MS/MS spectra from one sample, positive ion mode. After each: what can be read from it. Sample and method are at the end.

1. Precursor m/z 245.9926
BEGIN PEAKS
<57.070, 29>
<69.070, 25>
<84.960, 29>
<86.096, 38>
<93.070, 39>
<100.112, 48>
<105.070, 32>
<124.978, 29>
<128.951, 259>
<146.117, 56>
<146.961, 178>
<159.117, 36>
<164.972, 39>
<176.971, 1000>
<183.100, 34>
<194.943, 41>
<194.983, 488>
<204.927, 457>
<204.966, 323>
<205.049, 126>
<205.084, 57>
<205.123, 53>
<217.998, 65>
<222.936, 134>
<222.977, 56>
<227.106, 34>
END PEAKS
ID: Likely inorganic or metal-containing ion. Confidence 0.80. It comes off at 168 s.

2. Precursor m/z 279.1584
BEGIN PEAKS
<57.070, 117> C4H9+
<67.054, 41> C5H7+
<80.948, 144>
<81.070, 106> C6H9+
<90.976, 48>
<91.054, 44> C7H7+
<95.085, 155> C7H11+
<105.069, 107> C8H9+
<107.085, 38>
<108.044, 88>
<109.101, 118> C8H13+
<121.101, 46> C9H13+
<124.087, 244>
<149.023, 1000> C8H5O3+
<156.011, 235>
<200.918, 111>
<204.043, 467>
<215.058, 92>
<218.928, 103>
<219.060, 41>
<228.913, 97>
<233.069, 47>
<233.132, 52>
<246.923, 88>
<256.908, 120>
<261.077, 38>
<274.918, 51>
<279.157, 155> C16H23O4+ precursor
END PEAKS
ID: [M+H]+ of C16H22O4; a weak lead is Dibutyl phthalate, CCCCOC(=O)c1ccccc1C(=O)OCCCC or something close to it. Class: Benzene and substituted derivatives. Confidence 0.56. It comes off at 172 s.
Chance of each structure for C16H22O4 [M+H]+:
  0.08 Dibutyl phthalate, CCCCOC(=O)c1ccccc1C(=O)OCCCC
  0.05 MEHP, CCCCC(CC)COC(=O)c1ccccc1C(=O)O
  0.05 Diisobutyl phthalate, CC(C)COC(=O)c1ccccc1C(=O)OCC(C)C
  0.04 Octyl hydrogen phthalate, CCCCCCCCOC(=O)c1ccccc1C(=O)O
  0.78 other

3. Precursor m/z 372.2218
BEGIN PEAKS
<55.055, 21>
<57.070, 34>
<59.049, 161> C3H7O+
<71.085, 78> C5H11+
<89.059, 371> C4H9O2+
<90.976, 66>
<101.060, 196> C5H9O2+
<111.044, 111> C6H7O2+
<117.054, 1000> C5H9O3+
<118.058, 26>
<129.054, 191> C6H9O3+
<133.086, 304> C6H13O3+
<147.065, 297> C6H11O4+
<148.068, 23>
<161.080, 88> C7H13O4+
<177.112, 84> C8H17O4+
<355.194, 169> C15H31O9+
<372.220, 20> C15H34NO9+ precursor
END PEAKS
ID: [M+NH4]+ of C15H30O9; best candidate, uncertain: COC(=O)COCCOCCOCCOCCOCCOCCO. Class: Carboxylic acids and derivatives. Confidence 0.70. It comes off at 177 s.
Chance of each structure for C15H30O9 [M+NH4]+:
  0.70 COC(=O)COCCOCCOCCOCCOCCOCCO
  0.05 O=C(O)CCOCCOCCOCCOCCOCCOCCO
  0.25 other

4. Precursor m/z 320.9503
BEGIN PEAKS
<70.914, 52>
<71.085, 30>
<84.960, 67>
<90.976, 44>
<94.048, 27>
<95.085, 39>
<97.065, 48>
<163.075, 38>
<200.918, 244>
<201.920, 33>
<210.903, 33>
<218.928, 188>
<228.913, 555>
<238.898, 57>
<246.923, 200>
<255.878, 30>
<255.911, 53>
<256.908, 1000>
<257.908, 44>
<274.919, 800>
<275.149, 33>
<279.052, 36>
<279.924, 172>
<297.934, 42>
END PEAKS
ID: Likely inorganic or metal-containing ion. Confidence 0.80. It comes off at 181 s.

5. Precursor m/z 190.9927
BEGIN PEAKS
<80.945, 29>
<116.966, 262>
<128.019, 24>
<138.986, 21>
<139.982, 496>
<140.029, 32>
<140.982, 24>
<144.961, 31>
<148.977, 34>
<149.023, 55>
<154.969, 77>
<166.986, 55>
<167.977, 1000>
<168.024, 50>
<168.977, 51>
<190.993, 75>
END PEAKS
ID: Likely inorganic or metal-containing ion. Confidence 0.80. It comes off at 183 s.

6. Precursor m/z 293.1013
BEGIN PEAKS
<81.070, 34>
<95.085, 41> C7H11+
<97.065, 36>
<101.060, 31>
<107.085, 31>
<146.024, 45>
<200.918, 129>
<201.091, 105> C13H13O2+
<202.107, 27>
<203.106, 37>
<213.091, 37>
<215.070, 39>
<218.929, 139>
<219.065, 36>
<225.054, 41> C14H9O3+
<228.913, 485>
<229.075, 206>
<229.085, 167> C14H13O3+
<237.111, 43> C13H17O4+
<239.068, 40>
<246.923, 223>
<247.083, 178>
<251.929, 31>
<253.054, 41>
<257.053, 35>
<257.080, 1000> C15H13O4+
<258.084, 36>
<275.091, 409> C15H15O5+
END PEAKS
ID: Likely Altenuene, COc1cc(O)c2c(c1)C1=CC(O)C(O)CC1(C)OC2=O (C15H16O6, [M+H]+). Class: Benzopyrans. Confidence 0.78. It comes off at 185 s.
Chance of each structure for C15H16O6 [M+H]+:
  0.78 Altenuene, COc1cc(O)c2c(c1)C1=CC(O)C(O)CC1(C)OC2=O
  0.22 other

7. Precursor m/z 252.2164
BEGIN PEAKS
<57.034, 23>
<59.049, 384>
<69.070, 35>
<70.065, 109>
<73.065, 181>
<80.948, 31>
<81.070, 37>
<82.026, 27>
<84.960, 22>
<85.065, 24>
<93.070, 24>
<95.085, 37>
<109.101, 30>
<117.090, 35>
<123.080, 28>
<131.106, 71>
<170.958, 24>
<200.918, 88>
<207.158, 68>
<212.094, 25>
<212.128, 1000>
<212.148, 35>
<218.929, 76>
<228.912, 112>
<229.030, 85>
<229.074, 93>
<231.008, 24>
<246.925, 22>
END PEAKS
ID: Ion formula C12H30NO4+; adduct and structure open. This scan alone may not settle the call. Some main peaks are unassigned, so the spectrum may be mixed. It comes off at 186 s.

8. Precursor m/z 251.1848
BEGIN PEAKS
<57.034, 67> C3H5O+
<59.049, 1000> C3H7O+
<73.065, 36>
<117.091, 201> C6H13O2+
<177.091, 31>
<191.070, 116>
<200.918, 44>
<205.086, 71>
<209.986, 30>
<218.928, 25>
<228.912, 62>
<229.074, 34>
<233.080, 70>
<246.924, 30>
END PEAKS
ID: C12H27O5+; most likely C12H26O5 as [M+H]+. No structure assigned. Class: Organooxygen compounds. This scan alone may not settle the call. Confidence 0.92. It comes off at 191 s.
Chance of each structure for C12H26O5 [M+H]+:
  0.47 Tetrapropylene glycol, CC(O)COC(C)COC(C)COC(C)CO
  0.05 CC(O)COC(C)COCC(C)OCC(C)O
  0.05 1-[2-[2-(2-hydroxypropoxy)propoxy]propoxy]propan-2-ol, CC(O)COCC(C)OCC(C)OCC(C)O
  0.04 CC(O)COCC(C)OC(C)COCC(C)O
  0.39 other

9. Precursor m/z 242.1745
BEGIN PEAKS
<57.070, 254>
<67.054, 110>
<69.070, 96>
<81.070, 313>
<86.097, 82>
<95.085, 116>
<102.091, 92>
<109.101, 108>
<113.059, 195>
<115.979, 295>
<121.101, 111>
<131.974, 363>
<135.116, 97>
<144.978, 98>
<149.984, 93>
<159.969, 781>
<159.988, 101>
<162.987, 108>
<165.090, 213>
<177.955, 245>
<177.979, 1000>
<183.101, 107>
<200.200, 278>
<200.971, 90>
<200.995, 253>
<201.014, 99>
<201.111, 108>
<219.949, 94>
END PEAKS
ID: Tentative composition C13H24NO3+. Another ion of the same compound would help confirm this. Some main peaks are unassigned, so the spectrum may be mixed. It comes off at 192 s.

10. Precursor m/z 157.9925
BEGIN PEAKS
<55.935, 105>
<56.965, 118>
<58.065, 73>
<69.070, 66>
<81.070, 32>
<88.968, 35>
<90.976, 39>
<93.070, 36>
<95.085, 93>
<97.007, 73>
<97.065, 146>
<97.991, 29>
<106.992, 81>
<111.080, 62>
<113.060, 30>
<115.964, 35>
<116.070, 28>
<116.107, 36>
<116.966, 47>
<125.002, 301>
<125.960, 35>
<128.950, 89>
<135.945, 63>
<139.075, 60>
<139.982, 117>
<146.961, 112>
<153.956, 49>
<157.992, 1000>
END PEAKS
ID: Losses from the precursor: H2O to 139.982. No confident formula. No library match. It comes off at 193 s.

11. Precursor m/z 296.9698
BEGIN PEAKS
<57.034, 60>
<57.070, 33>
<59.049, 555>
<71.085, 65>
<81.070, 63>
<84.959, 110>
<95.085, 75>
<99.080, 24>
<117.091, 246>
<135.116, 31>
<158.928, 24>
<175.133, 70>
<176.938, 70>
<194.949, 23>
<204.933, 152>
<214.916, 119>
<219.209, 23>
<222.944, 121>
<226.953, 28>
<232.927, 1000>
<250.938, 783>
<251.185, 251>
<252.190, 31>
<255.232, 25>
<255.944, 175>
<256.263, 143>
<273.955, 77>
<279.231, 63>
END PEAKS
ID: Likely inorganic or metal-containing ion. This scan alone may not settle the call. Confidence 0.78. It comes off at 193 s.

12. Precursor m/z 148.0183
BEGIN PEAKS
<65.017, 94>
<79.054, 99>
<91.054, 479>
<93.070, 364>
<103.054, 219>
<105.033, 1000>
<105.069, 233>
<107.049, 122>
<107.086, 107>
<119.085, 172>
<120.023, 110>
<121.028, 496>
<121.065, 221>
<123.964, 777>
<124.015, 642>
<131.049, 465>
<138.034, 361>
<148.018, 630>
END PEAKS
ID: Losses from the precursor: CO to 120.023. No confident formula. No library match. It comes off at 194 s.

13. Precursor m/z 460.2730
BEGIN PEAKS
<59.049, 191> C3H7O+
<89.059, 486> C4H9O2+ from *CCOCCO
<117.054, 1000> C5H9O3+
<133.085, 245> C6H13O3+ from *CCOCCOCCO
<161.079, 56>
<177.111, 62> C8H17O4+ from *CCOCCOCCOCCO
<202.164, 50>
<211.834, 51>
<270.929, 46>
<432.865, 48>
<443.247, 103> C19H39O11+
END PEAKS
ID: Likely COC(=O)COCCOCCOCCOCCOCCOCCOCCOCCO (C19H38O11, [M+NH4]+). Class: Carboxylic acids and derivatives. Confidence 0.73. It comes off at 196 s.
Chance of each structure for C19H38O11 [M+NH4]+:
  0.73 COC(=O)COCCOCCOCCOCCOCCOCCOCCOCCO
  0.05 O=C(O)CCOCCOCCOCCOCCOCCOCCOCCOCCO
  0.22 other

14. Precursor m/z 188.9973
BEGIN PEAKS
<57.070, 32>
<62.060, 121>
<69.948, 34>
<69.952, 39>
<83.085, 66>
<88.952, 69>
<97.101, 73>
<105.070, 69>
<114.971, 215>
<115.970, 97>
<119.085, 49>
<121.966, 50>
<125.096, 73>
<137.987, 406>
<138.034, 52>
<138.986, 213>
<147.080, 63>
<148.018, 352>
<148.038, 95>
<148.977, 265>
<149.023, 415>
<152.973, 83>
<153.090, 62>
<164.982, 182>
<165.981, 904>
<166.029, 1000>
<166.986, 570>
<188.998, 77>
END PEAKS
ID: No confident formula. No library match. It comes off at 196 s.

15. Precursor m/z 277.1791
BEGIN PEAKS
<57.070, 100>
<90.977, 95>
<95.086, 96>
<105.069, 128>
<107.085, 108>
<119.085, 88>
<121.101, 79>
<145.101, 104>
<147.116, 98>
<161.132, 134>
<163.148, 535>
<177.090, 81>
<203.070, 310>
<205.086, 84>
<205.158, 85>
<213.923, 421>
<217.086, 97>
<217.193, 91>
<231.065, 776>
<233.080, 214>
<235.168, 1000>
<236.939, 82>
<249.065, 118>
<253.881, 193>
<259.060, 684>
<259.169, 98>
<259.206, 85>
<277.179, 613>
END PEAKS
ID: Tentative composition C17H25O3+. It comes off at 200 s.

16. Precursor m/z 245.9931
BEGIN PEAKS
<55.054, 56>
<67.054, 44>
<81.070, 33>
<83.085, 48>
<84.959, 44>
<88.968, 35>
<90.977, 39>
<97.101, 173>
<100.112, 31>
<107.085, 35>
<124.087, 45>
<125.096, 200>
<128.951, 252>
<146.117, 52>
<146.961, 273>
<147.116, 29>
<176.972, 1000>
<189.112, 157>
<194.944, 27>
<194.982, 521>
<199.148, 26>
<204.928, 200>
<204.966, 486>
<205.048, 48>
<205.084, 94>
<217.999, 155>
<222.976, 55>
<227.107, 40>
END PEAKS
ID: Likely inorganic or metal-containing ion. Confidence 0.80. It comes off at 200 s.

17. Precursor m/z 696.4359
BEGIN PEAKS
<73.028, 24>
<87.044, 205> C4H7O2+
<89.059, 1000> C4H9O2+ from *CCOCCO
<103.039, 55> C4H7O3+
<131.070, 40>
<133.086, 523> C6H13O3+ from *CCOCCOCCO
<177.112, 134> C8H17O4+ from *CCOCCOCCOCCO
<254.767, 24>
<519.932, 28>
<607.066, 25>
END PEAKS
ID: Likely HO-PEG15-OH, OCCOCCOCCOCCOCCOCCOCCOCCOCCOCCOCCOCCOCCOCCOCCO (C30H62O16, [M+NH4]+). Class: Organooxygen compounds. Confidence 0.89. It comes off at 209 s.
Chance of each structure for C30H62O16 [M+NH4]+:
  0.89 HO-PEG15-OH, OCCOCCOCCOCCOCCOCCOCCOCCOCCOCCOCCOCCOCCOCCOCCO
  0.11 other

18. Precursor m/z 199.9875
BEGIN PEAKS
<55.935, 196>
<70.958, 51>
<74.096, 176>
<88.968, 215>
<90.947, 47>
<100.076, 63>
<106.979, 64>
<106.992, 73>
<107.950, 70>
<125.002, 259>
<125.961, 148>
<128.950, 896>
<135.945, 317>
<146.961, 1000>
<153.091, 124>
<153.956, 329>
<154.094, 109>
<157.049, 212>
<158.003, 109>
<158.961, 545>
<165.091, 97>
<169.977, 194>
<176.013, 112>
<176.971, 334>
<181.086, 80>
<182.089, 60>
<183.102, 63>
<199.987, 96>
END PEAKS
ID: Reads as iron adduct ion (FeC5H8N2O3+). Confidence 0.94. It comes off at 219 s.

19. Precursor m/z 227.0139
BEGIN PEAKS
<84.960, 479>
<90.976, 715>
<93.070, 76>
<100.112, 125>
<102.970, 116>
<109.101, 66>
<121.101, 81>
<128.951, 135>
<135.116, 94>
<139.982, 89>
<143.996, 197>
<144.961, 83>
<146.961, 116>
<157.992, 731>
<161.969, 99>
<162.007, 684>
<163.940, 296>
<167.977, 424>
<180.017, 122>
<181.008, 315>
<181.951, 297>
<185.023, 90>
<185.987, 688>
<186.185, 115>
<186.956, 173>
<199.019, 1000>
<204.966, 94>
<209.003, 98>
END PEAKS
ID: Losses from the precursor: CO to 199.019, CH2O2 to 181.008. No confident formula. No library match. It comes off at 225 s.

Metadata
Mass spectrometer: Q Exactive
Run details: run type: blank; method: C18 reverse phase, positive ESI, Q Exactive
Title: Chemical and Genetic Fungal Diversity
